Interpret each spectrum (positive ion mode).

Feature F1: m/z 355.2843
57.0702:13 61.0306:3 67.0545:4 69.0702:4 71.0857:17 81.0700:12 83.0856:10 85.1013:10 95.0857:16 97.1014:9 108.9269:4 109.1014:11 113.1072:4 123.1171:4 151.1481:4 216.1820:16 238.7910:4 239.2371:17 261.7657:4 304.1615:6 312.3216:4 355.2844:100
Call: Composition C21H39O4+; not identified further. (p = 1.00). tR 26.0 min.
Peaks:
- 355.2844 C21H39O4+ (precursor)
- 239.2371 C16H31O+
- 151.1481 C11H19+
- 123.1171 C9H15+
- 109.1014 C8H13+
- 97.1014 C7H13+
- 95.0857 C7H11+
- 85.1013 C6H13+
- 83.0856 C6H11+
- 81.0700 C6H9+
- 71.0857 C5H11+
- 69.0702 C5H9+
- 67.0545 C5H7+
- 57.0702 C4H9+

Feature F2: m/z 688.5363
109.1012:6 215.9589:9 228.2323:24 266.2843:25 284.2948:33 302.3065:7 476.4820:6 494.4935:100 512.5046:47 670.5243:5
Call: Likely alpha-glucuronyl ceramide, CCCCCCCCCCCCCCCC(O)C(COC1OC(C(=O)O)C(O)C(O)C1O)NC(=O)CCCCCCCCCCCCC or a close isomer (C38H73NO9, [M+H]+). (p = 0.74). tR 26.7 min.
Peaks:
- 670.5243 C38H72NO8+ loss of H2O
- 512.5046 C32H66NO3+
- 494.4935 C32H64NO2+
- 476.4820 C32H62NO+
- 302.3065 C18H40NO2+
- 284.2948 C18H38NO+
- 266.2843 C18H36N+
- 228.2323 C14H30NO+
- 109.1012 C8H13+
Possible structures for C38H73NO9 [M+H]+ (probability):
- alpha-glucuronyl ceramide, CCCCCCCCCCCCCCCC(O)C(COC1OC(C(=O)O)C(O)C(O)C1O)NC(=O)CCCCCCCCCCCCC (74%)
- not listed (26%)

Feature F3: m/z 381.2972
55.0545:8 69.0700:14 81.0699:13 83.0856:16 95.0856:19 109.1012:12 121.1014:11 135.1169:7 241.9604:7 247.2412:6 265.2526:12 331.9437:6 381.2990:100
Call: Tentatively the lipid MG 18:0 (C21H42O4, [M+Na]+). (p = 0.63). tR 26.6 min.
Peaks:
- 381.2990 C21H42NaO4+ (precursor)
- 265.2526 C18H33O+
- 135.1169 C10H15+
- 109.1012 C8H13+
- 95.0856 C7H11+
- 83.0856 C6H11+
- 81.0699 C6H9+
- 69.0700 C5H9+
- 55.0545 C4H7+

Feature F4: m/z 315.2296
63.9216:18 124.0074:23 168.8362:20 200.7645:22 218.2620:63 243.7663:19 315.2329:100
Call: Composition C19H32NaO2+; not identified further. This ion alone may not settle the call. tR 26.4 min.

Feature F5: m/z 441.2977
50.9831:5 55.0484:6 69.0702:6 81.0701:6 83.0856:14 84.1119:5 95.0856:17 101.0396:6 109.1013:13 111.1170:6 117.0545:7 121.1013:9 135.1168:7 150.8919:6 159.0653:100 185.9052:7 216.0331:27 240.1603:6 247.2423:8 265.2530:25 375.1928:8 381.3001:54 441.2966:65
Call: [M+Na]+ of C26H42O4; a weak lead is Diisononyl phthalate, CC(C)CCCCCCOC(=O)c1ccccc1C(=O)OCCCCCCC(C)C or something close to it. This ion alone may not settle the call. (p = 0.53). tR 26.2 min.
Peaks:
- 441.2966 C26H42NaO4+ (precursor)
- 381.3001 C23H41O4+ loss of C3HNa
- 265.2530 C18H33O+
- 247.2423 C18H31+
- 159.0653 C7H11O4+
- 135.1168 C10H15+
- 117.0545 C5H9O3+
- 111.1170 C8H15+
- 109.1013 C8H13+
- 101.0396 C8H5+
- 95.0856 C7H11+
- 83.0856 C6H11+
- 81.0701 C6H9+
- 69.0702 C5H9+

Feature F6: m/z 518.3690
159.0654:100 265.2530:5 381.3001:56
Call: [M+NH4]+ of C27H48O8; a weak lead is 2,3-diacetyloxypropyl 9-acetyloxyoctadecanoate, CCCCCCCCCC(CCCCCCCC(=O)OCC(COC(C)=O)OC(C)=O)OC(C)=O or something close to it. (p = 0.52). tR 26.5 min.
Peaks:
- 381.3001 C23H41O4+
- 265.2530 C18H33O+
- 159.0654 C7H11O4+
Possible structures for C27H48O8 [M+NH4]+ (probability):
- 2,3-diacetyloxypropyl 12-acetyloxyoctadecanoate, CCCCCCC(CCCCCCCCCCC(=O)OCC(COC(C)=O)OC(C)=O)OC(C)=O (30%)
- 1,3-diacetyloxypropan-2-yl 12-acetyloxyoctadecanoate, CCCCCCC(CCCCCCCCCCC(=O)OC(COC(C)=O)COC(C)=O)OC(C)=O (7%)
- CCCCCCCC(CCCCCCCCCC(=O)OCC(COC(C)=O)OC(C)=O)OC(C)=O (6%)
- 2,3-diacetyloxypropyl 9-acetyloxyoctadecanoate, CCCCCCCCCC(CCCCCCCC(=O)OCC(COC(C)=O)OC(C)=O)OC(C)=O (4%)
- 1,3-diacetyloxypropan-2-yl 10-acetyloxyoctadecanoate, CCCCCCCCC(CCCCCCCCC(=O)OC(COC(C)=O)COC(C)=O)OC(C)=O (3%)
- not listed (50%)

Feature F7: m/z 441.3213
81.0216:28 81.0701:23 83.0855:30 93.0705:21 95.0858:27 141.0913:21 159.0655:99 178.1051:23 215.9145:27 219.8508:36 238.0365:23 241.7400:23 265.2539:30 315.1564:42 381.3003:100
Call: Tentative composition C25H45O6+. tR 26.0 min.
Peaks:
- 381.3003 C23H41O4+ loss of C2H4O2
- 265.2539 C18H33O+
- 159.0655 C7H11O4+
- 141.0913 C8H13O2+
- 95.0858 C7H11+
- 93.0705 C7H9+
- 83.0855 C6H11+
- 81.0701 C6H9+

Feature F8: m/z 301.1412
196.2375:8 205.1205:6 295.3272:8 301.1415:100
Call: Tentative composition C16H22NaO4+. tR 26.0 min.

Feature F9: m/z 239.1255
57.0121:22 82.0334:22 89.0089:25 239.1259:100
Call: Composition C11H20NaO4+; not identified further. This ion alone may not settle the call. tR 26.4 min.

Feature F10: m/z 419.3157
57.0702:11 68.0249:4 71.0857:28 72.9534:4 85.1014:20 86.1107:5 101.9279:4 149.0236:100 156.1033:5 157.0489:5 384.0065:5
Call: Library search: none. Tentative formulas, best first: C26H43O4+ 0.79. Top candidate: [M+H]+ of C26H42O4. If C26H43O4+: assigned ions: 157.0489 C7H9O4+, 149.0236 C8H5O3+, 85.1014 C6H13+, 71.0857 C5H11+, 57.0702 C4H9+. tR 26.3 min.

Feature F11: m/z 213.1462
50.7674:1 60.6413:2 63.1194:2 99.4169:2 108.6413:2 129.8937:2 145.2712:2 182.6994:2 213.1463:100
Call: Composition C10H22NaO3+; not identified further. This ion alone may not settle the call. tR 25.9 min.

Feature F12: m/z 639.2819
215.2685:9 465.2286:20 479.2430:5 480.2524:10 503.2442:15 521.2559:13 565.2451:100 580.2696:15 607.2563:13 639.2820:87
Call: Tentative composition C36H39N4O7+. (p = 0.61). tR 25.9 min.
Peaks:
- 639.2820 C36H39N4O7+ (precursor)
- 607.2563 C35H35N4O6+ loss of CH4O
- 565.2451 C33H33N4O5+ loss of C3H6O2
- 521.2559 C32H33N4O3+
- 479.2430 C29H35O6+

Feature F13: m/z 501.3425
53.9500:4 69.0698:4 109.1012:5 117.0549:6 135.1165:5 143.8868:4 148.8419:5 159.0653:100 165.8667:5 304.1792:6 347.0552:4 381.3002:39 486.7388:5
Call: [M+H]+ of C27H48O8; a weak lead is 2,3-diacetyloxypropyl 9-acetyloxyoctadecanoate, CCCCCCCCCC(CCCCCCCC(=O)OCC(COC(C)=O)OC(C)=O)OC(C)=O or something close to it. (p = 0.52). tR 26.4 min.
Peaks:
- 381.3002 C23H41O4+
- 159.0653 C7H11O4+
- 135.1165 C10H15+
- 117.0549 C5H9O3+
- 109.1012 C8H13+
- 69.0698 C5H9+
Possible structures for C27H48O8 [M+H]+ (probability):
- 2,3-diacetyloxypropyl 12-acetyloxyoctadecanoate, CCCCCCC(CCCCCCCCCCC(=O)OCC(COC(C)=O)OC(C)=O)OC(C)=O (25%)
- CCCCCCCC(CCCCCCCCCC(=O)OCC(COC(C)=O)OC(C)=O)OC(C)=O (6%)
- 2,3-diacetyloxypropyl 3-acetyloxyoctadecanoate, CCCCCCCCCCCCCCCC(CC(=O)OCC(COC(C)=O)OC(C)=O)OC(C)=O (5%)
- 2,3-diacetyloxypropyl 9-acetyloxyoctadecanoate, CCCCCCCCCC(CCCCCCCC(=O)OCC(COC(C)=O)OC(C)=O)OC(C)=O (4%)
- not listed (60%)

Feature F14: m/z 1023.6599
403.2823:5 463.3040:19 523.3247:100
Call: Tentative composition C54H96NaO16+. This ion alone may not settle the call. Some main peaks are unassigned, so the spectrum may be mixed. tR 26.1 min.

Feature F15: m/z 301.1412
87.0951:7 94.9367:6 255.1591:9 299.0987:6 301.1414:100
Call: Composition C16H22NaO4+; not identified further. This ion alone may not settle the call. tR 26.4 min.

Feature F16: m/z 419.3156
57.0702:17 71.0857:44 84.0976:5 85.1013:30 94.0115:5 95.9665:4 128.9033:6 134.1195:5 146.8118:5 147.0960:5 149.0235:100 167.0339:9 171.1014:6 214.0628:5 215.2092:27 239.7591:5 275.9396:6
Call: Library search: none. Tentative formulas, best first: C26H43O4+ 0.79. Top candidate: [M+H]+ of C26H42O4. If C26H43O4+: fragments: 171.1014 C9H15O3+, 167.0339 C8H7O4+, 149.0235 C8H5O3+, 85.1013 C6H13+, 71.0857 C5H11+, 57.0702 C4H9+. tR 26.7 min.

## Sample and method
Source given for the study: environmental samples
This injection: extract: PPL solid-phase extraction; method: laboratory 24; material: algae extract
Dataset: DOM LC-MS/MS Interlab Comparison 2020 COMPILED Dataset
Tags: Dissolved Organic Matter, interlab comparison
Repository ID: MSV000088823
